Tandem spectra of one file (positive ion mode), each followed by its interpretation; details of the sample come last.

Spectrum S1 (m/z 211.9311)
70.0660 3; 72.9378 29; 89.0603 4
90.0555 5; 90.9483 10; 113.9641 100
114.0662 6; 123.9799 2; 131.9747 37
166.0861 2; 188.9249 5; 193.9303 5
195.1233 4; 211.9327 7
Reads as inorganic or metal-containing ion. Estimated probability 0.80. tR 35 s.

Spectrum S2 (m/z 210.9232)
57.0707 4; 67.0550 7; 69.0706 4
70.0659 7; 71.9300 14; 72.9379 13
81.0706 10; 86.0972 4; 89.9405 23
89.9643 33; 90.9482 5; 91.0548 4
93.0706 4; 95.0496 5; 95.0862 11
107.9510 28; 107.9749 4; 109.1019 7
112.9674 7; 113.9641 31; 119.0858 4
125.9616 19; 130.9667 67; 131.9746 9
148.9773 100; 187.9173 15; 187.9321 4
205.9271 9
Reads as inorganic or metal-containing ion. Estimated probability 0.80. tR 42 s.

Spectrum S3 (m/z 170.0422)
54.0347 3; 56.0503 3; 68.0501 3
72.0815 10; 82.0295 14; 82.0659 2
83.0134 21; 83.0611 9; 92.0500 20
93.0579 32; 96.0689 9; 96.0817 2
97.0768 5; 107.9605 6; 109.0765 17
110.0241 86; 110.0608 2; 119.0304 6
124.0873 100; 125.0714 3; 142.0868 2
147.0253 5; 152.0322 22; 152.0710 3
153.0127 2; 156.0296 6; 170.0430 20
Tentative composition C5H9NNaO4+. This scan alone may not settle the call. tR 23 s.

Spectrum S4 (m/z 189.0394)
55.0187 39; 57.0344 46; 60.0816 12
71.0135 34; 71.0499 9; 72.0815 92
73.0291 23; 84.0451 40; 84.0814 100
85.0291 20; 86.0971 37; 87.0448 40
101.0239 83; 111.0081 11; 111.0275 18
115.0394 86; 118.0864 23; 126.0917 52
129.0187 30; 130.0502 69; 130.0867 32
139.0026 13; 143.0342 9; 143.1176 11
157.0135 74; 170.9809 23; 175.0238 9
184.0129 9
Precursor loses CH4O to 157.0135, C2H4O2 to 129.0187, C2H2O3 to 115.0394. Fragments with one fitting formula: 115.0394 C5H7O3+, 111.0081 C5H3O3+, 101.0239 C4H5O3+, 87.0448 C4H7O2+, 85.0291 C4H5O2+, 84.0451 C4H6NO+, 73.0291 C3H5O2+, 71.0499 C4H7O+, 71.0135 C3H3O2+, 57.0344 C3H5O+, 55.0187 C3H3O+. No formula scored well. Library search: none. tR 24 s.

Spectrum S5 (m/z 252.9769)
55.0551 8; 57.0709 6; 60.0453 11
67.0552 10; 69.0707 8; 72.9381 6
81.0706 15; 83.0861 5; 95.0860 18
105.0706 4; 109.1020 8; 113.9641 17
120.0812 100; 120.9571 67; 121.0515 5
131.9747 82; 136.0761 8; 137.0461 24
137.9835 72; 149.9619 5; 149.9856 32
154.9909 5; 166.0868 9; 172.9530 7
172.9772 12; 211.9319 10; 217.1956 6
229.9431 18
No formula scored well. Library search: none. tR 34 s.

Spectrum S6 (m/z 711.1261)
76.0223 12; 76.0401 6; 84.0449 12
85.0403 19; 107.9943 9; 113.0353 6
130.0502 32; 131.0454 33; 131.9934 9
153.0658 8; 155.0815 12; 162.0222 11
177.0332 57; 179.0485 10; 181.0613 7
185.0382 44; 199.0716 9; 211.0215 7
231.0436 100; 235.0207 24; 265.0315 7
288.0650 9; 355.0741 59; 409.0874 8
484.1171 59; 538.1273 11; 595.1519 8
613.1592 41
Fragments with one fitting formula: 130.0502 C5H8NO3+, 113.0353 C4H5N2O2+, 85.0403 C3H5N2O+, 84.0449 C4H6NO+, 76.0401 C2H6NO2+. No formula scored well. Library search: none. tR 25 s.

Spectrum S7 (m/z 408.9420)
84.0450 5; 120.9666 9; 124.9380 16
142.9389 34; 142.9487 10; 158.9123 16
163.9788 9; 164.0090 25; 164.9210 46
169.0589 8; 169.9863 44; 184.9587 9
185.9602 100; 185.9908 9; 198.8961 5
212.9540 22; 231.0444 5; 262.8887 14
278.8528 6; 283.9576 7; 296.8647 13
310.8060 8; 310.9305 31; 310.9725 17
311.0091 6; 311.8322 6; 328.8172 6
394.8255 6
Reads as inorganic or metal-containing ion. Estimated probability 0.65. tR 22 s.

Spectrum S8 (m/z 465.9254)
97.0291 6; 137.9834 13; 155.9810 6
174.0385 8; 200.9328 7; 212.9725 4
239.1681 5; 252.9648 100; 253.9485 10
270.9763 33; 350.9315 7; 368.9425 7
Reads as inorganic or metal-containing ion. Estimated probability 0.80. tR 30 s.

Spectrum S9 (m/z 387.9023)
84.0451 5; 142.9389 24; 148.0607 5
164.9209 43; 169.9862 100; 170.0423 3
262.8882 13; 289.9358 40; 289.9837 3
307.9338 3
Reads as inorganic or metal-containing ion. Estimated probability 0.80. tR 17 s.

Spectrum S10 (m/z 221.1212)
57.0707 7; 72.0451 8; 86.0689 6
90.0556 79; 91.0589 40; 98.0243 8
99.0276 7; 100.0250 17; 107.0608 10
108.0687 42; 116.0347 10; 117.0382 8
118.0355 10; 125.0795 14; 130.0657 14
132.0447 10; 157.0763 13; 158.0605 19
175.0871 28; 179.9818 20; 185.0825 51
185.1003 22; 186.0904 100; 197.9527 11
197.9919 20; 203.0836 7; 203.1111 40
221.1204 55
Ion formula C9H18NO5+; adduct and structure open. The selected precursor is its M+1 isotope peak. tR 28 s.

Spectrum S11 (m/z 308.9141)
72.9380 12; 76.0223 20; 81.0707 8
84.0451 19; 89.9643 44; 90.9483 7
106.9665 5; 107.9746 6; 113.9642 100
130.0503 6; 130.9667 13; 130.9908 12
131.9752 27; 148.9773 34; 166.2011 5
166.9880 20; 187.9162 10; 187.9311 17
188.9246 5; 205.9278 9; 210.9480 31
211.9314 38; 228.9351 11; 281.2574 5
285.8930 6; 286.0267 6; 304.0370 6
Reads as inorganic or metal-containing ion. Estimated probability 0.80. tR 34 s.

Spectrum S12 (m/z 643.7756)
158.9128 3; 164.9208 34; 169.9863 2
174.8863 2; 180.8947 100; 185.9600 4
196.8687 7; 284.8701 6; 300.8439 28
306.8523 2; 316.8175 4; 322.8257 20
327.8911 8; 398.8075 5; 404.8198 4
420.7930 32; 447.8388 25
Reads as inorganic or metal-containing ion. Estimated probability 0.80. tR 18 s.

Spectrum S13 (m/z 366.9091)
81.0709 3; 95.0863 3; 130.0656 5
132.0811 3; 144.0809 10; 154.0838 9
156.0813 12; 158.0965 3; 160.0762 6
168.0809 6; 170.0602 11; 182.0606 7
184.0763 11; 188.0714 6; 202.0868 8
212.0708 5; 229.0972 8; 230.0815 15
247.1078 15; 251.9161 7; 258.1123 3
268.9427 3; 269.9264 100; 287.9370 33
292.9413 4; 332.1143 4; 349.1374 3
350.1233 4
Fragments with one fitting formula: 156.0813 C11H10N+, 144.0809 C10H10N+. No formula scored well. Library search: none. tR 33 s.

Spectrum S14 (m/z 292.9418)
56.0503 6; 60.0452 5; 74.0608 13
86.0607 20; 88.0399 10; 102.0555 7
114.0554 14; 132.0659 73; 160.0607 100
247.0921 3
Fragments with one fitting formula: 88.0399 C3H6NO2+, 86.0607 C4H8NO+, 74.0608 C3H8NO+, 60.0452 C2H6NO+, 56.0503 C3H6N+. No formula scored well. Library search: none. tR 39 s.

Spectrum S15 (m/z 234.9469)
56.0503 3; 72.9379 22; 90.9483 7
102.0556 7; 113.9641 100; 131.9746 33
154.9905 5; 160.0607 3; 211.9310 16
Reads as inorganic or metal-containing ion. Estimated probability 0.80. tR 29 s.

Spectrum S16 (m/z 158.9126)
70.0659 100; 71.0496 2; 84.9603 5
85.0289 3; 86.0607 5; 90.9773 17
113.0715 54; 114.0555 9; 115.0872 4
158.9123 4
No formula scored well. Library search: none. tR 20 s.

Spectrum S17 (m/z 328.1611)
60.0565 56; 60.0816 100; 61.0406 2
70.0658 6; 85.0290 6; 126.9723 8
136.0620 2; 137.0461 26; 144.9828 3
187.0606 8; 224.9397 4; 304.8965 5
Fragments with one fitting formula: 85.0290 C4H5O2+, 70.0658 C4H8N+, 60.0816 C3H10N+. No formula scored well. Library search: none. tR 29 s.

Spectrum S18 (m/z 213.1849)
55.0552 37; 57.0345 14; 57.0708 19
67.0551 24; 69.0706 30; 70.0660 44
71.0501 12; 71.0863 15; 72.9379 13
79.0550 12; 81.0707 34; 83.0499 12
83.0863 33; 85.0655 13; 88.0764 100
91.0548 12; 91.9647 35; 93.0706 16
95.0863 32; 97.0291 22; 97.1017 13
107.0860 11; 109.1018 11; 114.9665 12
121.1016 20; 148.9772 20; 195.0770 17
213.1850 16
Fragments with one fitting formula: 109.1018 C8H13+, 97.1017 C7H13+, 95.0863 C7H11+, 85.0655 C5H9O+, 83.0863 C6H11+, 83.0499 C5H7O+, 81.0707 C6H9+, 71.0863 C5H11+, 71.0501 C4H7O+, 69.0706 C5H9+, 67.0551 C5H7+, 57.0708 C4H9+, 57.0345 C3H5O+, 55.0552 C4H7+. No formula scored well. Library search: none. tR 39 s.

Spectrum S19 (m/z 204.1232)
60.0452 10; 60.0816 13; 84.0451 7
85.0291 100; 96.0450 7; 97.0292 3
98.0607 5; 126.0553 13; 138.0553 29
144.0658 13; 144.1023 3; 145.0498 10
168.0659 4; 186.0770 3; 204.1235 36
[M]+ of C9H18NO4; a weak lead is Acetylcarnitine, CC(=O)OC(CC(=O)O)C[N+](C)(C)C or something close to it. Class: Fatty Acyls. Estimated probability 0.58. tR 41 s.
Possible structures for C9H18NO4 [M+H]+ (probability): Acetylcarnitine, CC(=O)OC(CC(=O)O)C[N+](C)(C)C 30% | not listed 70%
Assigned peaks: 204.1235: C9H18NO4+ (precursor) | 145.0498: C6H9O4+ (loss of C3H9N) | 144.0658: C6H10NO3+ (loss of C3H8O) | 138.0553: C7H8NO2+ (loss of C2H10O2) | 126.0553: C6H8NO2+ (loss of C3H10O2) | 98.0607: C5H8NO+ (loss of C4H10O3) | 96.0450: C5H6NO+ (loss of C4H12O3) | 85.0291: C4H5O2+ (loss of C5H13NO2) | 84.0451: C4H6NO+ (loss of C5H12O3) | 60.0816: C3H10N+ (loss of C6H8O4) | 60.0452: C2H6NO+ (loss of C7H12O3)

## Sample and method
Source: Mus musculus
Mass spectrometer: Q Exactive Plus
Sample metadata: method: C8 reverse phase, positive polarity, ddMS2, Q Exactive Plus; latitude and longitude as deposited: 35.19 N, 97.44 W; extract: methanol-water then dichloromethane-methanol; treatment: influenza A virus infection; material: lung tissue; health: influenza
Study: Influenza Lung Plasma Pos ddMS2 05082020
